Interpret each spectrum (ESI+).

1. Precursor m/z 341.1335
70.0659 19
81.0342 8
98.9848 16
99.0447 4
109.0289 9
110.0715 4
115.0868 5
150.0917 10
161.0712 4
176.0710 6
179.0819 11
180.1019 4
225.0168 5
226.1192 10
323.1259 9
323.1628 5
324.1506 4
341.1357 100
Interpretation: Losses from the precursor: H2O to 323.1259, C6H10O5 to 179.0819, C6H12O6 to 161.0712. Low-mass fragments fit 150.0917 C9H12NO+, 109.0289 C6H5O2+, 70.0659 C4H8N+. Often a marker: 70.0659 (proline immonium); isomers are possible. RT 5.0 min.

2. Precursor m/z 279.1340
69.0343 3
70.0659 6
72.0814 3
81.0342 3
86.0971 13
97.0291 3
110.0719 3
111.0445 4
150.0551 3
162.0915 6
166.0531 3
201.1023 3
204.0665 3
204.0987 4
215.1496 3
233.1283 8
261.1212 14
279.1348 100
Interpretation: Ion C14H19N2O4+, likely [M+H]+ of C14H18N2O4; structure open. A better scan would help confirm this. Confidence 0.70. RT 5.0 min.

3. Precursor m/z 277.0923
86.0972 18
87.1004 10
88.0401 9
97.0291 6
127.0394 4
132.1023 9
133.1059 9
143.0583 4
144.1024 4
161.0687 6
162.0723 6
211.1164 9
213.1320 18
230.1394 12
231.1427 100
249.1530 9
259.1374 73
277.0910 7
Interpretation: Low-mass fragments fit 97.0291 C5H5O2+, 88.0401 C3H6NO2+, 86.0972 C5H12N+. Often a marker: 86.0972 (leucine or isoleucine immonium); isomers are possible. RT 5.0 min.

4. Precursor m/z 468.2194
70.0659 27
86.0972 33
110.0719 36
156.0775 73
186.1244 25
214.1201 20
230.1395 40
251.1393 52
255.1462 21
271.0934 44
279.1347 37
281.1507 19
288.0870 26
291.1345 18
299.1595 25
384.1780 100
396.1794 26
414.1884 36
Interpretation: Low-mass fragments fit 156.0775 C6H10N3O2+, 110.0719 C5H8N3+, 86.0972 C5H12N+. Often a marker: 110.0719 (histidine immonium), 86.0972 (leucine or isoleucine immonium); isomers are possible. RT 5.0 min.

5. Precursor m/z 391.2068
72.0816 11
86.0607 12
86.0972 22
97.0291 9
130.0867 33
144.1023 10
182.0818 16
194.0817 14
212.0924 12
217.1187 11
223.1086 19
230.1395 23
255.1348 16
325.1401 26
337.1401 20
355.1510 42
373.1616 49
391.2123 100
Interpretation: Low-mass fragments fit 130.0867 C6H12NO2+, 86.0972 C5H12N+, 86.0607 C4H8NO+. Often a marker: 86.0972 (leucine or isoleucine immonium); isomers are possible. RT 5.0 min.

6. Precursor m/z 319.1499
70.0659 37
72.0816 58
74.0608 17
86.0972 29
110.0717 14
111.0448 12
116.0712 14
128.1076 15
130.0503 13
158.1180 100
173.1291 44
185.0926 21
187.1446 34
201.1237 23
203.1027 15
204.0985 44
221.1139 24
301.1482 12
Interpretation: Losses from the precursor: C8H13NO5 to 116.0712. Tentative composition C13H23N2O7+. Confidence 0.52. RT 5.0 min.

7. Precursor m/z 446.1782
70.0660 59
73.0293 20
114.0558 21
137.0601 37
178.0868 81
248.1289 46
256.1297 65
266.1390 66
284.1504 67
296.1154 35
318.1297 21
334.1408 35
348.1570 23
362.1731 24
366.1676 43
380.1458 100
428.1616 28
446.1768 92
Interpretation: Low-mass fragments fit 114.0558 C5H8NO2+, 73.0293 C3H5O2+, 70.0660 C4H8N+. Often a marker: 70.0660 (proline immonium); isomers are possible. Ranked ion formulas (unconfirmed): C21H29NNaO8+ 0.11. RT 5.0 min.

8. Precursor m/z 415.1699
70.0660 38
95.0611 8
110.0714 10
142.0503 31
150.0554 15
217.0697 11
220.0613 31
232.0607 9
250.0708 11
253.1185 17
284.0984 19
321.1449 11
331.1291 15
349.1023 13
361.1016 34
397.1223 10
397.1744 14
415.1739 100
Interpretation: Losses from the precursor: C6H10O5 to 253.1185. Low-mass fragments fit 142.0503 C6H8NO3+, 110.0714 C5H8N3+, 70.0660 C4H8N+. Often a marker: 110.0714 (histidine immonium), 70.0660 (proline immonium); isomers are possible. RT 5.0 min.

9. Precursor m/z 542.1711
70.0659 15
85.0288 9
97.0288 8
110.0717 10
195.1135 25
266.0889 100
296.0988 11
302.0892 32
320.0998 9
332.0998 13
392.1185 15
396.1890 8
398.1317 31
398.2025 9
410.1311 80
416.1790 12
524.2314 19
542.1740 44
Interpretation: Losses from the precursor: C5H8O4 to 410.1311. Low-mass fragments fit 110.0717 C5H8N3+, 85.0288 C4H5O2+, 70.0659 C4H8N+. Often a marker: 70.0659 (proline immonium); isomers are possible. RT 5.0 min.

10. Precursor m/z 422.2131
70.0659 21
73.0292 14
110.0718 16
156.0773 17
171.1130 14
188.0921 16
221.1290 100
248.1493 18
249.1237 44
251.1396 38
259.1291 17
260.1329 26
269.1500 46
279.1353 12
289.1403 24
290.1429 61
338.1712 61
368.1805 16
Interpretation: Low-mass fragments fit 156.0773 C6H10N3O2+, 110.0718 C5H8N3+, 70.0659 C4H8N+. Often a marker: 110.0718 (histidine immonium), 70.0659 (proline immonium); isomers are possible. RT 5.0 min.

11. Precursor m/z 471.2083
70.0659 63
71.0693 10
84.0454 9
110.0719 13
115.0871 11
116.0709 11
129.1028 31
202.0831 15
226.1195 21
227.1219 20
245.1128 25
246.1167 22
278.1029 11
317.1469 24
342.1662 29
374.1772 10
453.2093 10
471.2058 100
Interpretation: Low-mass fragments fit 129.1028 C6H13N2O+, 110.0719 C5H8N3+, 70.0659 C4H8N+. Often a marker: 110.0719 (histidine immonium), 70.0659 (proline immonium); isomers are possible. RT 5.0 min.

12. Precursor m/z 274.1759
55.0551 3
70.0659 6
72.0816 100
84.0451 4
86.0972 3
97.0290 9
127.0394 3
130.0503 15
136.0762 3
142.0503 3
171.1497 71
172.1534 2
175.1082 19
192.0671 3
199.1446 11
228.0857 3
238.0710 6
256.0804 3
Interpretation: Losses from the precursor: C2H5NO2 to 199.1446. Tentatively Val-Val-Gly, CC(C)C(N)C(=O)NC(C(=O)NCC(=O)O)C(C)C or a related isomer (C12H23N3O4, [M+H]+). Confidence 0.56. RT 5.0 min.
Chance of each structure for C12H23N3O4 [M+H]+: 0.56 Val-Val-Gly, CC(C)C(N)C(=O)NC(C(=O)NCC(=O)O)C(C)C; 0.44 not listed

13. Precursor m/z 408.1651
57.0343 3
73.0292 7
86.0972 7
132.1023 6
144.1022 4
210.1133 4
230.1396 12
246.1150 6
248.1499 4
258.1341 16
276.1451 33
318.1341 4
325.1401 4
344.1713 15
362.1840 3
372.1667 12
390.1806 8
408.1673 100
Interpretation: Tentative composition C20H26NO8+. Confidence 0.56. RT 5.0 min.

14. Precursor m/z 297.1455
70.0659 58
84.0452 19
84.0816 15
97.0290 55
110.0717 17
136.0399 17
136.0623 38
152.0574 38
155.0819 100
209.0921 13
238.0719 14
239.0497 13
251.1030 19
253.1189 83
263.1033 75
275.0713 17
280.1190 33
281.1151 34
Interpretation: Tentative composition C14H21N2O5+. A better scan would help confirm this. Confidence 0.59. RT 5.0 min.

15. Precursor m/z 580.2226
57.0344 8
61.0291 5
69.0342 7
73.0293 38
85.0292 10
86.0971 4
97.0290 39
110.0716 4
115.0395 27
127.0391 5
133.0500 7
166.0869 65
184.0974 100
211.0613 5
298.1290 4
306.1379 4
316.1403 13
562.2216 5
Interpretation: Tentative composition C24H38NO15+. Confidence 0.51. RT 5.0 min.

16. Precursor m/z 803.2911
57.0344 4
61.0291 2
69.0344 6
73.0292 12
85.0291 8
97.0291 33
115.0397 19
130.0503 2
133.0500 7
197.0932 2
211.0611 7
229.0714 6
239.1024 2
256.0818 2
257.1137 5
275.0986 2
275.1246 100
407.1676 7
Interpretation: Low-mass fragments fit 115.0397 C5H7O3+, 97.0291 C5H5O2+, 73.0292 C3H5O2+. RT 5.0 min.

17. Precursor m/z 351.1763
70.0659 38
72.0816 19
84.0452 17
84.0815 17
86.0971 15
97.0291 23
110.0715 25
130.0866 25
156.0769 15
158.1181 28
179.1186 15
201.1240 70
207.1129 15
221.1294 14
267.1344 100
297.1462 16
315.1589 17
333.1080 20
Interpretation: Losses from the precursor: 3 H2O to 297.1462. Ion C14H27N2O8+, likely [M+H]+ of C14H26N2O8; structure open. Confidence 0.81. RT 5.0 min.

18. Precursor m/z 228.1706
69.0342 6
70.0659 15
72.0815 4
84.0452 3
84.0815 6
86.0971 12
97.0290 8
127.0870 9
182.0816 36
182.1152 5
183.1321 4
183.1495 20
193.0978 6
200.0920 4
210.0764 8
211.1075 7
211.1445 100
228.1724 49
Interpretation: Losses from the precursor: NH3 to 211.1445, CH3NO to 183.1495. Tentative composition C11H22N3O2+. The call may need more than this one scan. Confidence 0.84. RT 5.0 min.
Chance of each structure for C11H21N3O2 [M+H]+: 0.13 3-(4-aminobutyl)-6-propan-2-ylpiperazine-2,5-dione, CC(C)C1NC(=O)C(CCCCN)NC1=O (in silico); 0.87 not listed

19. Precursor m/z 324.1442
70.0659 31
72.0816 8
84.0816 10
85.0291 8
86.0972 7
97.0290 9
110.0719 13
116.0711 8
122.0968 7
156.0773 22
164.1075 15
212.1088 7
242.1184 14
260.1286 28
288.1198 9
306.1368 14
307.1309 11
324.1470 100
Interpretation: Losses from the precursor: CH2O2 + H2O to 260.1286. Tentative composition C16H22NO6+. Confidence 0.72. RT 5.0 min.

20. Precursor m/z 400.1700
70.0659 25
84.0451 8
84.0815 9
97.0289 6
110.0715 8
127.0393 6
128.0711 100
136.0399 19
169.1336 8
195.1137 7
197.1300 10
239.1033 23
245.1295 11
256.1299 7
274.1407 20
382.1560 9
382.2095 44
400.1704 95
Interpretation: Low-mass fragments fit 128.0711 C6H10NO2+, 84.0815 C5H10N+, 70.0659 C4H8N+. Often a marker: 70.0659 (proline immonium); isomers are possible. RT 5.0 min.

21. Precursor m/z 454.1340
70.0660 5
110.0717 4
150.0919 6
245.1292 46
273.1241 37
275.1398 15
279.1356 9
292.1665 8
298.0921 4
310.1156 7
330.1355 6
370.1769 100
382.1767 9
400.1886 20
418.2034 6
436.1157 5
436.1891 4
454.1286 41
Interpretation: Low-mass fragments fit 150.0919 C9H12NO+, 70.0660 C4H8N+. RT 5.0 min.

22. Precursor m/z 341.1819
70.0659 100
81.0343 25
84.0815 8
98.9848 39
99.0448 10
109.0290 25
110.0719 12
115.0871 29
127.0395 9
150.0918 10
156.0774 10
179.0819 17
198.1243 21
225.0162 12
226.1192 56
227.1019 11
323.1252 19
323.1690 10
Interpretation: Tentative composition C15H25N4O5+. A better scan would help confirm this. Confidence 0.69. RT 5.0 min.
Chance of each structure for C15H24N4O5 [M+H]+: 0.19 CC(NC(=O)C1CCCN1C(=O)CNC(=O)C1CCCN1)C(=O)O; 0.03 O=C(CCNC(=O)C1CCCN1)NCC(=O)N1CCCC1C(=O)O; 0.78 not listed

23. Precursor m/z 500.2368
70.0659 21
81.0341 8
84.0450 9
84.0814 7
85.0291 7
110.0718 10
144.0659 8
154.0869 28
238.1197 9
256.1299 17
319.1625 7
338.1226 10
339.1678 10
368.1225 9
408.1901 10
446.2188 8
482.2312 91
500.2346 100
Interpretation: Low-mass fragments fit 154.0869 C8H12NO2+, 110.0718 C5H8N3+, 70.0659 C4H8N+. Often a marker: 70.0659 (proline immonium); isomers are possible. RT 5.0 min.

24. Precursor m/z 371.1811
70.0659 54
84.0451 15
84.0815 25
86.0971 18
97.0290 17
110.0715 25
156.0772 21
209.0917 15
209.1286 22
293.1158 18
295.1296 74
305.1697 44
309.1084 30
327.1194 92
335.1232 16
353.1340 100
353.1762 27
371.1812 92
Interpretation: Losses from the precursor: C6H10O5 to 209.1286. Low-mass fragments fit 110.0715 C5H8N3+, 84.0815 C5H10N+, 70.0659 C4H8N+. Often a marker: 110.0715 (histidine immonium), 84.0815 (lysine or pipecolate immonium), 70.0659 (proline immonium); isomers are possible. RT 5.0 min.

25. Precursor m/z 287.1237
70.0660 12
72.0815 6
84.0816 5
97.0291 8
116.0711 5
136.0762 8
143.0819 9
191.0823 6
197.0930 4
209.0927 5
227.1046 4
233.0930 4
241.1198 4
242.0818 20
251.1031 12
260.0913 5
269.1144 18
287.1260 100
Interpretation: Losses from the precursor: H2O to 269.1144, 2 H2O to 251.1031, CH2O2 to 241.1198, 3 H2O to 233.0930. Tentative composition C12H19N2O6+. Confidence 0.72. RT 5.0 min.

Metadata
Source given for the study: cereal vinegar sediment (food)
Acquired on: Q Exactive HF-X
Material: cereal vinegar sediment
Extract: 80% methanol
Method: positive mode, HSS T3, Q Exactive HF-X
Title: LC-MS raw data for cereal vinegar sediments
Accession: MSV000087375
